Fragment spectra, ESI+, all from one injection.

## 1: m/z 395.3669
81.070 , 626 [C6H9+] / 83.086 , 224 [C6H11+] / 85.102 , 224 [C6H13+] / 89.060 , 417 / 93.070 , 184 [C7H9+] / 95.086 , 488 [C7H11+] / 97.102 , 214 [C7H13+] / 105.070 , 261 [C8H9+] / 107.086 , 231 [C8H11+] / 109.101 , 330 [C8H13+] / 119.086 , 171 [C9H11+] / 121.101 , 191 / 123.118 , 178 / 131.086 , 213 [C10H11+] / 133.088 , 221 / 133.103 , 440 / 135.117 , 166 [C10H15+] / 145.101 , 663 [C11H13+] / 147.117 , 410 [C11H15+] / 149.134 , 145 / 157.101 , 166 [C12H13+] / 159.117 , 577 [C12H15+] / 161.132 , 159 [C12H17+] / 173.132 , 229 [C13H17+] / 195.123 , 310 / 377.246 , 172 / 379.263 , 304 / 395.367 , 1000 [C29H47+ (precursor)].
Interpretation: Likely formula C29H50O2 ([M+H-2H2O]+, ion C29H47+). Likely class: Steroids and steroid derivatives. (p = 0.83). Observed at 5.8 min.

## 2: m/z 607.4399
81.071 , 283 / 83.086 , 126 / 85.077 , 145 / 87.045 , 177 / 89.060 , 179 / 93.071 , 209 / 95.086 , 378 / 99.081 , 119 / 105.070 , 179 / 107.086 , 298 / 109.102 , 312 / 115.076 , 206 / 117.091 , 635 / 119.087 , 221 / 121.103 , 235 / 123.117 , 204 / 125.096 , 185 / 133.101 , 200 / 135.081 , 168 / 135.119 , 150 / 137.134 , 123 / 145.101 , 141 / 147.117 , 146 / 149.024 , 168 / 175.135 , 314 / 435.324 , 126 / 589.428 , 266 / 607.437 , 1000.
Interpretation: By mass alone: 147.117 C11H15+, 145.101 C11H13+, 123.117 C9H15+, 117.091 C6H13O2+, 115.076 C6H11O2+, 109.102 C8H13+, 107.086 C8H11+, 105.070 C8H9+, 99.081 C6H11O+, 95.086 C7H11+, 89.060 C4H9O2+, 87.045 C4H7O2+, 83.086 C6H11+, 81.071 C6H9+. Possible markers: 89.060 (polyethylene glycol unit). Observed at 5.7 min.

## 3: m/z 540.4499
81.070 , 40 [C6H9+] / 83.086 , 40 [C6H11+] / 85.102 , 229 [C6H13+] / 87.045 , 50 [C4H7O2+] / 89.060 , 1000 / 90.064 , 46 / 93.070 , 61 [C7H9+] / 95.086 , 36 / 97.102 , 45 [C7H13+] / 101.060 , 100 [C5H9O2+] / 109.101 , 36 / 115.075 , 39 / 117.091 , 68 [C6H13O2+] / 133.086 , 686 / 134.089 , 46 / 177.112 , 198 / 197.226 , 34 / 209.117 , 42 [C12H17O3+] / 221.137 , 33 / 239.148 , 32 / 283.175 , 40 [C12H27O7+] / 285.279 , 35 / 327.201 , 173 [C14H31O8+] / 328.204 , 32 / 447.346 , 31 / 507.367 , 35 / 523.421 , 120 [C28H59O8+ loss of NH3] / 524.424 , 42.
Interpretation: Tentatively CCCCCCCCCCCCCCOCCOCCOCCOCCOCCOCCOCCO or a related isomer (C28H58O8, [M+NH4]+). Likely class: Organooxygen compounds. (p = 0.51). Observed at 5.7 min.
Chance of each structure for C28H58O8 [M+NH4]+: CCCCCCCCCCCCCCOCCOCCOCCOCCOCCOCCOCCO: 51%; not listed: 49%

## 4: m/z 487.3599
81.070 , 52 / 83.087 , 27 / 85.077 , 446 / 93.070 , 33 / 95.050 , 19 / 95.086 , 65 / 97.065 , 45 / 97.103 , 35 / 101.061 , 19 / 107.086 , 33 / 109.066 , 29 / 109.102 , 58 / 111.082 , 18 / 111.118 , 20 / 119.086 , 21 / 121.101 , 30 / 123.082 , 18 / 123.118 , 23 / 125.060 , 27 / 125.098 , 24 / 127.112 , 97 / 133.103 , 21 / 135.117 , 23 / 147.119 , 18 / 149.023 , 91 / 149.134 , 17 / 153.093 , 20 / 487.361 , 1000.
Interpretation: Composition C25H52NaO7+; not identified further. Another ion of the same compound would help confirm this. Observed at 5.7 min.

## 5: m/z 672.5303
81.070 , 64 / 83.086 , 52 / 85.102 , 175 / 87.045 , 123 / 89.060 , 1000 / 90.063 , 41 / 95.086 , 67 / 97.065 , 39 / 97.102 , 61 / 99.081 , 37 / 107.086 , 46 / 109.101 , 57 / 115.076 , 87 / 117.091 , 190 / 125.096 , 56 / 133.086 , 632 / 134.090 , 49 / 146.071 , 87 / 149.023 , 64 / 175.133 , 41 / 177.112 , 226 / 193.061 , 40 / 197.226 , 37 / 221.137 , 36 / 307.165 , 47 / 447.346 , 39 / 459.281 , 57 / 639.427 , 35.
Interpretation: By mass alone: 146.071 C8H8N3+, 117.091 C6H13O2+, 115.076 C6H11O2+, 109.101 C8H13+, 97.102 C7H13+, 95.086 C7H11+, 89.060 C4H9O2+, 87.045 C4H7O2+, 85.102 C6H13+, 83.086 C6H11+, 81.070 C6H9+. Possible markers: 89.060 (polyethylene glycol unit). Observed at 5.7 min.

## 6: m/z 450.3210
81.070 , 38 / 83.086 , 47 [C6H11+] / 85.102 , 65 [C6H13+] / 89.060 , 232 / 95.086 , 42 [C7H11+] / 109.101 , 300 [C8H13+] / 110.105 , 38 / 127.112 , 893 [C8H15O+] / 128.115 , 112 / 133.086 , 163 / 149.023 , 1000 [C8H5O3+] / 150.027 , 105 / 167.034 , 121 [C8H7O4+] / 177.112 , 31 / 239.149 , 127 / 435.368 , 69.
Interpretation: Likely formula C26H40O5 ([M+NH4]+, ion C26H44NO5+). (p = 0.83). Observed at 5.7 min.

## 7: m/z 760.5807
83.086 , 47 [C6H11+] / 85.102 , 243 [C6H13+] / 87.045 , 148 [C4H7O2+] / 89.060 , 1000 [C4H9O2+] / 90.063 , 40 / 95.086 , 41 [C7H11+] / 97.102 , 44 [C7H13+] / 99.117 , 33 / 107.086 , 30 / 109.102 , 42 [C8H13+] / 111.117 , 32 / 117.091 , 110 [C6H13O2+] / 127.112 , 38 / 131.070 , 41 [C6H11O3+] / 133.086 , 652 / 134.089 , 55 / 149.023 , 58 [C8H5O3+] / 177.112 , 223 [C8H17O4+] / 197.226 , 31 / 221.138 , 45 [C10H21O5+] / 285.278 , 36 / 355.281 , 398 / 356.285 , 145 / 427.244 , 30 / 447.347 , 48 / 760.587 , 38 [C38H82NO13+ (precursor)].
Interpretation: Ion formula probably C38H82NO13+. A better scan would help confirm this. (p = 0.68). Observed at 5.6 min.
Chance of each structure for C38H78O13 [M+NH4]+: CCCCCCCCCCCCCCOCCOCCOCCOCCOCCOCCOCCOCCOCCOCCOCCOCCO: 25%; not listed: 75%

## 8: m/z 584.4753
83.086 , 43 [C6H11+] / 85.102 , 240 [C6H13+] / 87.045 , 74 [C4H7O2+] / 89.060 , 1000 [C4H9O2+] / 90.063 , 42 / 97.102 , 43 [C7H13+] / 99.117 , 37 / 101.060 , 32 / 111.117 , 30 / 117.091 , 82 [C6H13O2+] / 133.086 , 714 / 134.089 , 49 / 177.112 , 239 [C8H17O4+] / 197.226 , 36 / 221.138 , 42 [C10H21O5+] / 283.175 , 34 / 285.279 , 41 [C18H37O2+] / 327.201 , 30 / 329.304 , 36 / 371.227 , 116 [C16H35O9+] / 447.347 , 35 / 567.446 , 87 [C30H63O9+ loss of NH3] / 568.449 , 43.
Interpretation: Tentatively CCCCCCCCCCCCCCOCCOCCOCCOCCOCCOCCOCCOCCO or a related isomer (C30H62O9, [M+NH4]+). Likely class: Organooxygen compounds. (p = 0.64). Observed at 5.7 min.
Chance of each structure for C30H62O9 [M+NH4]+: CCCCCCCCCCCCCCOCCOCCOCCOCCOCCOCCOCCOCCO: 64%; not listed: 36%

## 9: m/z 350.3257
85.102 , 318 [C6H13+] / 89.060 , 843 / 90.063 , 42 / 95.086 , 35 / 99.117 , 33 / 107.071 , 55 [C4H11O3+] / 109.101 , 31 / 133.086 , 232 / 151.096 , 1000 [C6H15O4+] / 152.100 , 76 / 333.220 , 30 / 333.301 , 176 [C19H41O4+ loss of NH3] / 334.304 , 43.
Interpretation: Tentatively 2-[2-(2-tridecoxyethoxy)ethoxy]ethanol, CCCCCCCCCCCCCOCCOCCOCCO or a related isomer (C19H40O4, [M+NH4]+). (p = 0.56). Observed at 5.6 min.
Chance of each structure for C19H40O4 [M+NH4]+: 2-[2-(2-tridecoxyethoxy)ethoxy]ethanol, CCCCCCCCCCCCCOCCOCCOCCO: 56%; 2-[2-[2-(11-methyldodecoxy)ethoxy]ethoxy]ethanol, CC(C)CCCCCCCCCCOCCOCCOCCO: 7%; not listed: 37%

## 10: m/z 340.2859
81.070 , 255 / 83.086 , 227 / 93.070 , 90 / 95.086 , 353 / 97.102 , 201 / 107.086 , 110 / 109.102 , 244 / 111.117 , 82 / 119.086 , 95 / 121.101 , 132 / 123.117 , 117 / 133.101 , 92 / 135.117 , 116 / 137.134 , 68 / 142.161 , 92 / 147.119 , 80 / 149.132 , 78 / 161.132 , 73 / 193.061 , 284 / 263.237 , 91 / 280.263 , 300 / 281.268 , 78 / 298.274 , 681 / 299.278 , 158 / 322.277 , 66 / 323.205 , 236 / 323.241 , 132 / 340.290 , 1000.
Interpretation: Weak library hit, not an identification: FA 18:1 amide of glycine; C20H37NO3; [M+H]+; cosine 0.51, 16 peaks. Ranked ion formulas (unconfirmed): C20H38NO3+ (76% of fragment height). Top candidate: [M+H]+ of C20H37NO3. If C20H38NO3+: main product ions: 298.274 C18H36NO2+, 280.263 C18H34NO+, 263.237 C18H31O+, 161.132 C12H17+, 149.132 C11H17+, 135.117 C10H15+, 123.117 C9H15+, 119.086 C9H11+, 111.117 C8H15+, 109.102 C8H13+, 107.086 C8H11+, 97.102 C7H13+, 95.086 C7H11+, 93.070 C7H9+, 83.086 C6H11+, 81.070 C6H9+. Observed at 5.6 min.

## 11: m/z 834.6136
85.102 , 173 [C6H13+] / 87.045 , 172 [C4H7O2+] / 89.060 , 1000 [C4H9O2+] / 90.063 , 38 / 97.102 , 32 / 117.091 , 98 [C6H13O2+] / 131.070 , 45 [C6H11O3+] / 133.086 , 588 / 134.089 , 37 / 161.117 , 31 / 175.097 , 31 / 177.112 , 197 [C8H17O4+] / 183.211 , 37 / 221.138 , 45 [C10H21O5+] / 271.263 , 32.
Interpretation: Tentatively CCCCCCCCCCCCCOCCOCCOCCOCCOCCOCCOCCOCCOCCOCCOCCOCCOCCOCCO or a related isomer (C41H84O15, [M+NH4]+). (p = 0.51). Observed at 5.6 min.
Chance of each structure for C41H84O15 [M+NH4]+: CCCCCCCCCCCCCOCCOCCOCCOCCOCCOCCOCCOCCOCCOCCOCCOCCOCCOCCO: 37%; CC(C)CCCCCCCCCCOCCOCCOCCOCCOCCOCCOCCOCCOCCOCCOCCOCCOCCOCCO: 5%; not listed: 58%

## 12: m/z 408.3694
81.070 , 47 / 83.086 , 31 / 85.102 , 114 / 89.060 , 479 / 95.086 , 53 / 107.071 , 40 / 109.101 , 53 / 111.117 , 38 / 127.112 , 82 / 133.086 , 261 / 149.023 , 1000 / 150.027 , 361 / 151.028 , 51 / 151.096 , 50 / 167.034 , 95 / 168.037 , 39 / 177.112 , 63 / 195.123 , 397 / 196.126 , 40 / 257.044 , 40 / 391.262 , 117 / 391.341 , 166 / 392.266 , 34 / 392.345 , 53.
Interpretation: Composition C22H50NO5+; not identified further. A better scan would help confirm this. Observed at 5.7 min.

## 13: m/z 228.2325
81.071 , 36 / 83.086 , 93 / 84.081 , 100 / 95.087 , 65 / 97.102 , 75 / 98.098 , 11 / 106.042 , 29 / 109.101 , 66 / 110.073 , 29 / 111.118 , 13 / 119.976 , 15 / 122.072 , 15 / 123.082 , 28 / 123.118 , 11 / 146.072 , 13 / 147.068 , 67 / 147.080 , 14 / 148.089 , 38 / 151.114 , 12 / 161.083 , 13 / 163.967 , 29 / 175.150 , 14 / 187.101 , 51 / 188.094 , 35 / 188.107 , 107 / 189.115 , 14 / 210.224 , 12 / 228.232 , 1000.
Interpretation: Likely formula C14H29NO ([M+H]+, ion C14H30NO+). Observed at 5.8 min.

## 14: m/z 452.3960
81.070 , 58 [C6H9+] / 83.086 , 55 [C6H11+] / 85.102 , 238 [C6H13+] / 87.045 , 32 / 89.060 , 1000 / 90.063 , 55 / 93.070 , 43 [C7H9+] / 95.086 , 64 [C7H11+] / 97.102 , 59 [C7H13+] / 107.086 , 32 / 109.102 , 66 [C8H13+] / 111.117 , 55 [C8H15+] / 127.112 , 208 [C8H15O+] / 128.115 , 40 / 133.086 , 697 / 134.089 , 53 / 143.106 , 33 / 149.023 , 429 / 150.027 , 51 / 151.097 , 61 [C6H15O4+] / 167.034 , 79 / 177.112 , 136 / 195.123 , 51 [C8H19O5+] / 239.149 , 449 [C10H23O6+] / 240.152 , 65 / 435.370 , 197 [C24H51O6+ loss of NH3] / 436.372 , 75 / 447.348 , 39.
Interpretation: Tentatively CCCCCCCCCCCCCCOCCOCCOCCOCCOCCO or a related isomer (C24H50O6, [M+NH4]+). (p = 0.52). Observed at 5.7 min.
Chance of each structure for C24H50O6 [M+NH4]+: CCCCCCCCCCCCCCOCCOCCOCCOCCOCCO: 32%; not listed: 68%

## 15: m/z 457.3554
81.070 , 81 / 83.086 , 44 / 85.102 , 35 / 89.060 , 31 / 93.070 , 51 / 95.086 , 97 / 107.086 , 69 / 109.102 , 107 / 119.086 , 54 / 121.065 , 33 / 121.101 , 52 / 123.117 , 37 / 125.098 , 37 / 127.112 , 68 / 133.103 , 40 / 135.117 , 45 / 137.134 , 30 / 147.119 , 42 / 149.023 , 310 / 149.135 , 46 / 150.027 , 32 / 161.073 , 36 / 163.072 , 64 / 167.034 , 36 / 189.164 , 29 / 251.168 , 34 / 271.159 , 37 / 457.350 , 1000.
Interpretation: By mass alone: 135.117 C10H15+, 127.112 C8H15O+, 123.117 C9H15+, 121.065 C8H9O+, 119.086 C9H11+, 109.102 C8H13+, 107.086 C8H11+, 95.086 C7H11+, 93.070 C7H9+, 89.060 C4H9O2+, 85.102 C6H13+, 83.086 C6H11+, 81.070 C6H9+. Observed at 5.7 min.

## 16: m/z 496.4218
81.070 , 39 / 83.086 , 41 [C6H11+] / 85.102 , 159 [C6H13+] / 87.045 , 32 / 89.060 , 1000 / 90.063 , 48 / 95.086 , 56 [C7H11+] / 97.102 , 40 [C7H13+] / 103.076 , 33 / 107.086 , 38 / 109.102 , 45 [C8H13+] / 117.091 , 44 [C6H13O2+] / 133.086 , 626 / 134.089 , 44 / 177.112 , 187 / 195.123 , 37 / 239.149 , 38 / 283.175 , 293 [C12H27O7+] / 284.178 , 46 / 285.279 , 40 / 447.347 , 32 / 479.395 , 139 [C26H55O7+ loss of NH3] / 480.399 , 49.
Interpretation: Tentatively 3,6,9,12,15,18-Hexaoxadotriacontan-1-ol, CCCCCCCCCCCCCCOCCOCCOCCOCCOCCOCCO or a related isomer (C26H54O7, [M+NH4]+). Likely class: Organooxygen compounds. (p = 0.58). Observed at 5.8 min.
Chance of each structure for C26H54O7 [M+NH4]+: 3,6,9,12,15,18-Hexaoxadotriacontan-1-ol, CCCCCCCCCCCCCCOCCOCCOCCOCCOCCOCCO: 58%; not listed: 42%

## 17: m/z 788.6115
81.071 , 47 / 85.077 , 69 / 85.103 , 63 / 87.045 , 95 [C4H7O2+] / 89.060 , 243 [C4H9O2+] / 95.086 , 77 [C7H11+] / 97.065 , 64 [C6H9O+] / 97.103 , 64 / 99.082 , 58 / 101.097 , 107 [C6H13O+] / 109.103 , 61 / 111.082 , 41 / 115.077 , 128 / 115.112 , 615 [C7H15O+] / 116.116 , 68 / 117.091 , 510 [C6H13O2+] / 121.103 , 38 / 123.082 , 39 / 125.098 , 42 / 133.086 , 168 / 149.025 , 62 / 173.121 , 40 / 173.156 , 1000 / 174.157 , 127 / 175.134 , 89 [C9H19O3+] / 177.115 , 59 / 231.199 , 91 / 447.347 , 86.
Interpretation: Likely formula C40H82O13 ([M+NH4]+, ion C40H86NO13+). A better scan would help confirm this. (p = 0.85). Observed at 5.8 min.
Chance of each structure for C40H82O13 [M+NH4]+: CCCCCCCCCCCCCCCCOCCOCCOCCOCCOCCOCCOCCOCCOCCOCCOCCOCCO: 31%; CCCCCCCCC(CCCCCC)COCCOCCOCCOCCOCCOCCOCCOCCOCCOCCOCCOCCO: 4%; CCCCCCCCCCCCC(CC)COCCOCCOCCOCCOCCOCCOCCOCCOCCOCCOCCOCCO: 3%; not listed: 62%

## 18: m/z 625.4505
81.070 , 602 [C6H9+] / 83.087 , 255 / 93.070 , 425 [C7H9+] / 95.086 , 901 [C7H11+] / 105.070 , 234 [C8H9+] / 107.087 , 507 / 109.101 , 704 [C8H13+] / 111.081 , 253 [C7H11O+] / 119.086 , 372 [C9H11+] / 121.101 , 446 / 123.119 , 244 / 125.096 , 317 / 133.103 , 277 / 135.117 , 296 [C10H15+] / 137.132 , 1000 [C10H17+] / 147.119 , 284 / 149.096 , 252 / 155.143 , 366 [C10H19O+] / 180.990 , 538 / 215.144 , 235 [C15H19O+] / 229.159 , 314 [C16H21O+] / 235.004 , 260 / 262.995 , 605 / 293.180 , 265 / 435.326 , 241 / 607.437 , 448 / 608.440 , 319 / 625.454 , 320 [C32H65O11+ (precursor)].
Interpretation: Ion formula probably C32H65O11+. Another ion of the same compound would help confirm this. (p = 0.67). Observed at 5.7 min.

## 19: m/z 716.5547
83.086 , 51 [C6H11+] / 85.102 , 238 [C6H13+] / 87.045 , 126 [C4H7O2+] / 89.060 , 1000 [C4H9O2+] / 90.064 , 48 / 95.086 , 40 [C7H11+] / 97.102 , 46 [C7H13+] / 99.117 , 33 / 111.117 , 35 / 117.091 , 102 [C6H13O2+] / 131.070 , 38 / 133.086 , 683 / 134.089 , 48 / 149.023 , 72 [C8H5O3+] / 177.112 , 254 [C8H17O4+] / 197.227 , 31 / 221.138 , 42 [C10H21O5+] / 285.279 , 32 / 329.305 , 31 / 447.347 , 38 / 699.529 , 34 / 716.545 , 40 [C36H78NO12+ (precursor)].
Interpretation: Tentatively CCCCCCCCCCCCCCOCCOCCOCCOCCOCCOCCOCCOCCOCCOCCOCCO or a related isomer (C36H74O12, [M+NH4]+). (p = 0.68). Observed at 5.6 min.
Chance of each structure for C36H74O12 [M+NH4]+: CCCCCCCCCCCCCCOCCOCCOCCOCCOCCOCCOCCOCCOCCOCCOCCO: 68%; not listed: 32%

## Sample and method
Listed for the study as a whole: Homo sapiens, environmental samples
Acquired on: Orbitrap (Q-Exactive)
Preparation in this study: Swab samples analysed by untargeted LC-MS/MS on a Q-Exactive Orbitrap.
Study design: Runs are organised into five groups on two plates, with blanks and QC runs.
Material: swab
Accession: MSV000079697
